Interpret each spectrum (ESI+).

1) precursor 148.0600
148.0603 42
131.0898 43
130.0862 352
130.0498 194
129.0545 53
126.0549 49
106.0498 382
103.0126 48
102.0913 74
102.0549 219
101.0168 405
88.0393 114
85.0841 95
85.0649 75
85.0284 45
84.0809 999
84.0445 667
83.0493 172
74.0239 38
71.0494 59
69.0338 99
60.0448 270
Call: Ion formula probably C5H10NO4+. Retention 0.3 min.

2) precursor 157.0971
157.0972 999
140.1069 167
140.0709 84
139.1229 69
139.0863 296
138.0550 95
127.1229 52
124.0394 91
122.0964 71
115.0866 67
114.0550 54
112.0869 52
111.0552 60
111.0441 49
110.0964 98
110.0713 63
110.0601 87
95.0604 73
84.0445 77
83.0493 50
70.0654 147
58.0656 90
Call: Ion C7H13N2O2+, likely [M+H]+ of C7H12N2O2; structure open. Confidence 0.77. Retention 0.3 min.
Fragment ions: 58.0656 C3H8N+ (C4H5NO2 lost) | 70.0654 C4H8N+ (C3H5NO2 lost) | 83.0493 C5H7O+ (C2H6N2O lost) | 84.0445 C4H6NO+ (C3H7NO lost) | 95.0604 C5H7N2+ (C2H6O2 lost) | 110.0601 C6H8NO+ (CH5NO lost) | 111.0441 C6H7O2+ (CH6N2 lost) | 111.0552 C5H7N2O+ (C2H6O lost) | 114.0550 C5H8NO2+ (C2H5N lost) | 115.0866 C5H11N2O+ (C2H2O lost) | 139.0863 C7H11N2O+ (H2O lost) | 140.0709 C7H10NO2+ (NH3 lost) | 157.0972 C7H13N2O2+ (precursor)

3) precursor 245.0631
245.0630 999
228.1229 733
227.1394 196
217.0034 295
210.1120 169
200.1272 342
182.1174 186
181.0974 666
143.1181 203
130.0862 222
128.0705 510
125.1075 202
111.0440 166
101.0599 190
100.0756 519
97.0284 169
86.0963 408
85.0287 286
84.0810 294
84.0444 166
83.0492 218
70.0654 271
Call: Low-mass fragments fit 101.0599 C5H9O2+, 85.0287 C4H5O2+, 84.0444 C4H6NO+, 83.0492 C5H7O+, 70.0654 C4H8N+. Retention 0.5 min.

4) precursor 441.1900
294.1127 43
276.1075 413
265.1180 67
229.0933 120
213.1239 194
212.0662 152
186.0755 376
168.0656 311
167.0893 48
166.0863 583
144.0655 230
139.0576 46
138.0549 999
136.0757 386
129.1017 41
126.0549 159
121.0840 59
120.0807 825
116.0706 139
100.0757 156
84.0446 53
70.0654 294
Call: Low-mass fragments fit 168.0656 C8H10NO3+, 166.0863 C9H12NO2+, 144.0655 C6H10NO3+, 138.0549 C7H8NO2+, 136.0757 C8H10NO+, 126.0549 C6H8NO2+, 120.0807 C8H10N+, 116.0706 C5H10NO2+, 100.0757 C5H10NO+, 84.0446 C4H6NO+, 70.0654 C4H8N+. Retention 0.5 min.

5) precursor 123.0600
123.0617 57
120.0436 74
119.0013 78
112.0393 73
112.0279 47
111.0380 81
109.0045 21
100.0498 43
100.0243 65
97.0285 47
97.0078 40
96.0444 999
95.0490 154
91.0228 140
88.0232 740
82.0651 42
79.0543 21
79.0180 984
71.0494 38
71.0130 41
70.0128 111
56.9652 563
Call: Losses from the precursor: H2O + NH3 to 88.0232. Retention 0.5 min.

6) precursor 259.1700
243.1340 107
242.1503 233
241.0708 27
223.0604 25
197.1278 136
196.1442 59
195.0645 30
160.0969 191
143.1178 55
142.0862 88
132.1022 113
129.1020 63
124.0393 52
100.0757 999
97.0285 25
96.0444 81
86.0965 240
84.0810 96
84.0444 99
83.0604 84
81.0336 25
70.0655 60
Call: Low-mass fragments fit 86.0965 C5H12N+, 84.0810 C5H10N+, 83.0604 C4H7N2+, 70.0655 C4H8N+. Retention 0.5 min.

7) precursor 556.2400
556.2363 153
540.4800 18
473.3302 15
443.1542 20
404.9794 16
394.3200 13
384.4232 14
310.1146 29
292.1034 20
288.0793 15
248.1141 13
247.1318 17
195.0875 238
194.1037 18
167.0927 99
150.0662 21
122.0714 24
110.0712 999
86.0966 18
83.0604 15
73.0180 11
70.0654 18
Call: Low-mass fragments fit 167.0927 C7H11N4O+, 110.0712 C5H8N3+. Candidate ion formulas, none certain: C27H34N5O8+, score 0.11. Retention 0.6 min.

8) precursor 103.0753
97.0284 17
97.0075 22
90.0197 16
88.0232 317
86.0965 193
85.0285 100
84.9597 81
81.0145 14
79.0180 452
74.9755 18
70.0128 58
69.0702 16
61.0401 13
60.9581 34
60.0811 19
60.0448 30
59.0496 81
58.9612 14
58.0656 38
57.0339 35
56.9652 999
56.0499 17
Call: Low-mass fragments fit 59.0496 C3H7O+. Retention 0.6 min.

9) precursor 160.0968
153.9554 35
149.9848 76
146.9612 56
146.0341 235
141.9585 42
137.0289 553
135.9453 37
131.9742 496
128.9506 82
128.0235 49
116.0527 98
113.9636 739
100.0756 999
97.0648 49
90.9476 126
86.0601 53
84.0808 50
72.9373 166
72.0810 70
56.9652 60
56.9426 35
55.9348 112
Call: Ion C7H14NO3+, likely [M+H]+ of C7H13NO3; structure open. Some main peaks are unassigned, so the spectrum may be mixed. Retention 0.6 min.

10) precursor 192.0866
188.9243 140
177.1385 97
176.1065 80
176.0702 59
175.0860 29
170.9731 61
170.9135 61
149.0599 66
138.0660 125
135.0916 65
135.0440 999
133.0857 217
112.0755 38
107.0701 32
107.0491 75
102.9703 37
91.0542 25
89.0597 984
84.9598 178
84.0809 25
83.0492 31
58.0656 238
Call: Ion formula probably C7H14NO5+. Some main peaks are unassigned, so the spectrum may be mixed. Retention 0.6 min.

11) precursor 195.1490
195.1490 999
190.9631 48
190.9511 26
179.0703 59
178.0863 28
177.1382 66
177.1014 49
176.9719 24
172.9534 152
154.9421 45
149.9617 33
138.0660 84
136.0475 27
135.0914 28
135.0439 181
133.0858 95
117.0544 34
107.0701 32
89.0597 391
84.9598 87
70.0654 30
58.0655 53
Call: Ion formula probably C11H19N2O+. Another ion of the same compound would help confirm this. Retention 0.6 min.

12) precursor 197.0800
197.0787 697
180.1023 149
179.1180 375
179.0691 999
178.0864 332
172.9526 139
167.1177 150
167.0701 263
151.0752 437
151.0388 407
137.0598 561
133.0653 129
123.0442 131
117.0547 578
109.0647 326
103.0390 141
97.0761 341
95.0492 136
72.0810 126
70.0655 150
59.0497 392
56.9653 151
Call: Losses from the precursor: H2O to 179.0691, CH2O2 to 151.0752, C2H6O to 151.0388, C2H4O2 to 137.0598. Low-mass fragments fit 137.0598 C8H9O2+, 123.0442 C7H7O2+, 117.0547 C5H9O3+, 109.0647 C7H9O+, 103.0390 C4H7O3+, 95.0492 C6H7O+. Retention 0.6 min.

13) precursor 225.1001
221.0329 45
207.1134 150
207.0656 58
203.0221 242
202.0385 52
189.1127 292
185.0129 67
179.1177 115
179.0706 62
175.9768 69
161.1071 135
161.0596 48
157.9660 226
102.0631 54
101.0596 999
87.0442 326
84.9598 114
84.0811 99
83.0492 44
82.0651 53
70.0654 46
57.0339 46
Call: Low-mass fragments fit 161.1071 C10H13N2+, 101.0596 C5H9O2+, 87.0442 C4H7O2+, 84.0811 C5H10N+, 82.0651 C5H8N+. Retention 0.7 min.

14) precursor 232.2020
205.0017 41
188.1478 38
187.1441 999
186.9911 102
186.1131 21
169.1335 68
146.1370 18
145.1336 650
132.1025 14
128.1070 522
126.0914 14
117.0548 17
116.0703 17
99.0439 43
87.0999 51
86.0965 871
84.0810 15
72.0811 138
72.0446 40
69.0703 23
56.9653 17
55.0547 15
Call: Ion C11H26N3O2+, likely [M+NH4]+ of C11H22N2O2; structure open. Class: Carboxylic acids and derivatives. Confidence 0.89. Retention 0.7 min.
Fragment ions: 72.0446 C3H6NO+ (C8H20N2O lost) | 72.0811 C4H10N+ (C7H16N2O2 lost) | 86.0965 C5H12N+ (C6H14N2O2 lost) | 99.0439 C5H7O2+ (C6H19N3 lost) | 128.1070 C7H14NO+ (C4H12N2O lost) | 145.1336 C7H17N2O+ (C4H9NO lost) | 169.1335 C9H17N2O+ (C2H9NO lost) | 187.1441 C9H19N2O2+ (C2H7N lost)

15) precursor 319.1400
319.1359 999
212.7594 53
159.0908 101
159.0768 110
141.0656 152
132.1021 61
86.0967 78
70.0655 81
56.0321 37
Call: Low-mass fragments fit 159.0768 C6H11N2O3+, 141.0656 C6H9N2O2+, 132.1021 C6H14NO2+, 86.0967 C5H12N+, 70.0655 C4H8N+. Retention 0.7 min.

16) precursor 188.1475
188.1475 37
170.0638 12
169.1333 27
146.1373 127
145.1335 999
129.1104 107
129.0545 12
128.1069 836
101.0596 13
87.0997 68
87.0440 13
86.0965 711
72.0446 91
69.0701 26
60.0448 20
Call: [M+H]+ of C9H18N2O2: N-(5-acetamidopentyl)acetamide, CC(=O)NCCCCCNC(C)=O. What was isolated is the M+1 isotope of that ion. Confidence 0.93. Retention 0.7 min.

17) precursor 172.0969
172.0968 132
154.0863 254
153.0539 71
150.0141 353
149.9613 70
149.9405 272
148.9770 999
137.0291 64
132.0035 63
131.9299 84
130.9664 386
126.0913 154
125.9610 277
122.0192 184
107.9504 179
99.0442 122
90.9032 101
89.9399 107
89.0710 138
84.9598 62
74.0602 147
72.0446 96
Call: Ion C8H14NO3+, likely [M+H]+ of C8H13NO3; structure open. Some main peaks are unassigned, so the spectrum may be mixed. Retention 0.7 min.

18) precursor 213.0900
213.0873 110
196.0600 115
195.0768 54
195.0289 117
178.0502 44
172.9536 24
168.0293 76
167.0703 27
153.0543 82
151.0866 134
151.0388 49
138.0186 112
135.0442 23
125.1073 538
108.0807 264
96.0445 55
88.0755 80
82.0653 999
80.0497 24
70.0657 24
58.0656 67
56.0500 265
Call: Candidate ion formulas, none certain: C9H14ClN4+, score 0.65. If right, neutral C9H13ClN4, [M+H]+. If C9H14ClN4+: assigned ions: 125.1073 C7H13N2+, 108.0807 C7H10N+, 82.0653 C5H8N+, 58.0656 C3H8N+, 56.0500 C3H6N+. Retention 0.7 min.

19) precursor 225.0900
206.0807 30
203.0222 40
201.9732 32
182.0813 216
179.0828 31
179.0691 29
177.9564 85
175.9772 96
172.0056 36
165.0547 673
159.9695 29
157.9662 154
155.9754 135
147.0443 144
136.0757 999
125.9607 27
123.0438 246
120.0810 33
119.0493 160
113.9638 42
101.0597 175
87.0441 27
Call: Low-mass fragments fit 123.0438 C7H7O2+, 101.0597 C5H9O2+. Retention 0.7 min.

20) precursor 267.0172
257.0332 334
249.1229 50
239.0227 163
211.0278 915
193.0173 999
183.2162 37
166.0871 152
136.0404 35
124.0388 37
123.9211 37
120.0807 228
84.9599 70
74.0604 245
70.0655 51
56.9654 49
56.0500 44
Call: Likely metal adduct ion. Confidence 0.89. Retention 0.8 min.

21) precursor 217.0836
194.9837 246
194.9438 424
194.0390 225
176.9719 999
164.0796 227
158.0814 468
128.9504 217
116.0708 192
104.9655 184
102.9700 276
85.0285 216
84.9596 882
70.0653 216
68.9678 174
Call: Low-mass fragments fit 158.0814 C7H12NO3+, 116.0708 C5H10NO2+, 85.0285 C4H5O2+, 70.0653 C4H8N+. Retention 0.9 min.

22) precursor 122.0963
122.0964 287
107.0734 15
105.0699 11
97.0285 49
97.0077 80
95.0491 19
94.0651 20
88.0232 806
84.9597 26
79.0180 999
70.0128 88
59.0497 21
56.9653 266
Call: Ion formula probably C8H12N+. The call may need more than this one scan. Some main peaks are unassigned, so the spectrum may be mixed. Retention 0.9 min.

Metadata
Source: Homo sapiens
MS platform: Q Exactive
Study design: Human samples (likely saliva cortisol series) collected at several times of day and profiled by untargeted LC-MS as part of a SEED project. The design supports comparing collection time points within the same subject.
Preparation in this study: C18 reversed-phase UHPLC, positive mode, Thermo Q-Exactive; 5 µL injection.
Time: 10:00
Method: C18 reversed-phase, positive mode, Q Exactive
Title: SEED - - part 1 Jan 2018
Keywords: SEED, Human
